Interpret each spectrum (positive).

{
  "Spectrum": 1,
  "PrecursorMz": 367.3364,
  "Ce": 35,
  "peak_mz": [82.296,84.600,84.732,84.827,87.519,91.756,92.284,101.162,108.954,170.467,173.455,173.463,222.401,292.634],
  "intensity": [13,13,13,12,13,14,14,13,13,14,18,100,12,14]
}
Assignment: The ion is C27H43+. This scan alone may not settle the call. Some main peaks are unassigned, so the spectrum may be mixed. The spectrum may be mixed. Retention time: 238 s.

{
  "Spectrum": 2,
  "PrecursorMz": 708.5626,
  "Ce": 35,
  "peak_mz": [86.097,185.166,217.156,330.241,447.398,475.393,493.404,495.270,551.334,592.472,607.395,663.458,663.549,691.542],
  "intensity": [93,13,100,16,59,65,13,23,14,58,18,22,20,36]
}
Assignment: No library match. Formula: undetermined. By mass alone: 86.097 C5H12N+. Commonly read as 86.097 (leucine or isoleucine immonium), though other structures fit. Retention time: 236 s.

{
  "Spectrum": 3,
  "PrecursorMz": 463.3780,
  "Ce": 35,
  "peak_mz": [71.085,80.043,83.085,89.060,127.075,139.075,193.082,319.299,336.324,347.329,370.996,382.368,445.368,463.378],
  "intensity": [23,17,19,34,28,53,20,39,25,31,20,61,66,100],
  "annotation": ["C5H11+","","C6H11+","","C7H11O2+","C8H11O2+","","C22H39O+","","C24H43O+","","","C29H49O3+ loss of H2O","precursor"]
}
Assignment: Ion formula probably C29H51O4+. Confidence 0.51. The spectrum may be mixed. Retention time: 233 s.

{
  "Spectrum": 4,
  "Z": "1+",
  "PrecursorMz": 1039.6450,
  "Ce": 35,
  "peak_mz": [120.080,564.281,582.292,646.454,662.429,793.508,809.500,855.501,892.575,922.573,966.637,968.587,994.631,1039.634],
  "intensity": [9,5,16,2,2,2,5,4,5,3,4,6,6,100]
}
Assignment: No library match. Formula: undetermined. By mass alone: 120.080 C8H10N+. Commonly read as 120.080 (phenylalanine immonium), though other structures fit. Retention time: 235 s.

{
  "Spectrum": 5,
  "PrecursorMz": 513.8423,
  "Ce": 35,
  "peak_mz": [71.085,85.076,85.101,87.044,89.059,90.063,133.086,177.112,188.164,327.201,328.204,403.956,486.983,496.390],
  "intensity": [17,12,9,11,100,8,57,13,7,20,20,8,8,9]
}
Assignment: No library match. Formula: undetermined. By mass alone: 89.059 C4H9O2+, 87.044 C4H7O2+, 85.101 C6H13+, 85.076 C4H9N2+, 71.085 C5H11+. Commonly read as 89.059 (polyethylene glycol unit), though other structures fit. The spectrum may be mixed. Retention time: 236 s.

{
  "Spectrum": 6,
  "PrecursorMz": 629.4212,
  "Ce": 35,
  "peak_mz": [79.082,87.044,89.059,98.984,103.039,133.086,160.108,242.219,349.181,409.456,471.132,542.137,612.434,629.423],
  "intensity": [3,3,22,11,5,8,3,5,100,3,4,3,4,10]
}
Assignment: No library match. Formula: undetermined. By mass alone: 103.039 C4H7O3+, 89.059 C4H9O2+. Commonly read as 89.059 (polyethylene glycol unit), though other structures fit. Retention time: 232 s.

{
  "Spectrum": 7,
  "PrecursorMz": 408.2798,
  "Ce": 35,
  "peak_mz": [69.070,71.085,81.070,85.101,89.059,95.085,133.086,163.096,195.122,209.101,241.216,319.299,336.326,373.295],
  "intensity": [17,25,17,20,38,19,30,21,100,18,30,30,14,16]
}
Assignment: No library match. Formula: undetermined. By mass alone: 163.096 C7H15O4+, 95.085 C7H11+, 89.059 C4H9O2+, 85.101 C6H13+, 81.070 C6H9+, 71.085 C5H11+, 69.070 C5H9+. Commonly read as 89.059 (polyethylene glycol unit), though other structures fit. The spectrum may be mixed. Retention time: 237 s.

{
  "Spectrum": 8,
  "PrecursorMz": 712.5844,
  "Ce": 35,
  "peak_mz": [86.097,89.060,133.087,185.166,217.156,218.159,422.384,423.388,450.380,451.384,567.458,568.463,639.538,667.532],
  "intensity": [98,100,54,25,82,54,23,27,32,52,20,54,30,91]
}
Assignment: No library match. Formula: undetermined. By mass alone: 89.060 C4H9O2+, 86.097 C5H12N+. Commonly read as 89.060 (polyethylene glycol unit), 86.097 (leucine or isoleucine immonium), though other structures fit. The spectrum may be mixed. Retention time: 232 s.

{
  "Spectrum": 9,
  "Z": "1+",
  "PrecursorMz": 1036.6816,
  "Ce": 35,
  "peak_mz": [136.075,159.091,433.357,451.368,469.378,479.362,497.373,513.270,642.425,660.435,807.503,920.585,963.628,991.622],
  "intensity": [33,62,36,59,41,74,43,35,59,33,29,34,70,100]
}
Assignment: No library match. Formula: undetermined. Neutral losses: C2H7N to 991.622. By mass alone: 159.091 C10H11N2+, 136.075 C8H10NO+. Commonly read as 159.091 (tryptophan immonium), 136.075 (tyrosine immonium), though other structures fit. Retention time: 237 s.

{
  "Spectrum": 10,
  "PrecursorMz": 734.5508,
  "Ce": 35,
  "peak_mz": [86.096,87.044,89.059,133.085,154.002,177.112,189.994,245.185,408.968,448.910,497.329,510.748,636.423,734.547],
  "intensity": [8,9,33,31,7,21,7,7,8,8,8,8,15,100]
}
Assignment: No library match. Formula: undetermined. By mass alone: 89.059 C4H9O2+, 87.044 C4H7O2+, 86.096 C5H12N+. Commonly read as 89.059 (polyethylene glycol unit), 86.096 (leucine or isoleucine immonium), though other structures fit. The spectrum may be mixed. Retention time: 233 s.

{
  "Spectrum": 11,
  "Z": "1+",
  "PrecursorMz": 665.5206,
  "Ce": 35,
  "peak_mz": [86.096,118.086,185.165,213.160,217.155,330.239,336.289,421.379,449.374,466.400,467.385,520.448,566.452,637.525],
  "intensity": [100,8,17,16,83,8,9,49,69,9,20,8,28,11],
  "annotation": ["C5H12N+","C5H12NO2+","C10H21N2O+","C11H21N2O2+","C10H21N2O3+","","C21H38NO2+","C26H49N2O2+","C27H49N2O3+","C27H52N3O3+","C27H51N2O4+","","C32H60N3O5+ loss of C5H9NO","C36H69N4O5+ loss of CO"]
}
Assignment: Ion formula probably C37H69N4O6+. Confidence 0.90. Retention time: 234 s.

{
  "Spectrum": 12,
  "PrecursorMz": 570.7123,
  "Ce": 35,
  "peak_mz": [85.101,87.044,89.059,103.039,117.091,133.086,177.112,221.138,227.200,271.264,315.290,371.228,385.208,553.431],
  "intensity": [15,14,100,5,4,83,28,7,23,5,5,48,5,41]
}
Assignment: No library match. Formula: undetermined. By mass alone: 103.039 C4H7O3+, 89.059 C4H9O2+, 87.044 C4H7O2+, 85.101 C6H13+. Commonly read as 89.059 (polyethylene glycol unit), though other structures fit. Retention time: 236 s.

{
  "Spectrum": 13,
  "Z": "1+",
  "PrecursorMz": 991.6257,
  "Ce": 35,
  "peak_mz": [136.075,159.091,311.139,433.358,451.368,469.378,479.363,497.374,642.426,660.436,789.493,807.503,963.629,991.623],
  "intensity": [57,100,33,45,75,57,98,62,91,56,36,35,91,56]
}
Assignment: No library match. Formula: undetermined. Neutral losses: CO to 963.629. By mass alone: 159.091 C10H11N2+, 136.075 C8H10NO+. Commonly read as 159.091 (tryptophan immonium), 136.075 (tyrosine immonium), though other structures fit. Retention time: 238 s.

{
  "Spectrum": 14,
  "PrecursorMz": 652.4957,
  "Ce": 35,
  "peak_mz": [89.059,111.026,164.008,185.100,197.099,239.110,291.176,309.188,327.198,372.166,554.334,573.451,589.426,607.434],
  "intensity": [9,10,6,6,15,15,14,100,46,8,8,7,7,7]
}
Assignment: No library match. Tentative formulas, best first: C38H70NO5S+ (74% of fragment height). By mass alone: 89.059 C4H9O2+. Retention time: 235 s.

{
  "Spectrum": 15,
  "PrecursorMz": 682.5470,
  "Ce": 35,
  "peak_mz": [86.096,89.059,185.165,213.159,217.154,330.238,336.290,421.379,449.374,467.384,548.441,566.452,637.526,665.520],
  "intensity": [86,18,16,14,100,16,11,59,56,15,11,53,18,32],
  "annotation": ["C5H12N+","","C10H21N2O+","C11H21N2O2+","C10H21N2O3+","C16H32N3O4+","C21H38NO2+","C26H49N2O2+","C27H49N2O3+","C27H51N2O4+","C32H58N3O4+","C32H60N3O5+","C36H69N4O5+ loss of CH3NO","C37H69N4O6+ loss of NH3"]
}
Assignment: Likely formula C37H68N4O6 ([M+NH4]+, ion C37H72N5O6+). Confidence 0.78. Retention time: 234 s.

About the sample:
Organism or sample type: Homo sapiens
Instrument: Obitrap ID-X Tribrid
Time: 219 days post-mortem
Clinical group: deceased body donor
Decomposition stage: Skeletonised
Method: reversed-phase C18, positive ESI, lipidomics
Material: tibial bone
Project: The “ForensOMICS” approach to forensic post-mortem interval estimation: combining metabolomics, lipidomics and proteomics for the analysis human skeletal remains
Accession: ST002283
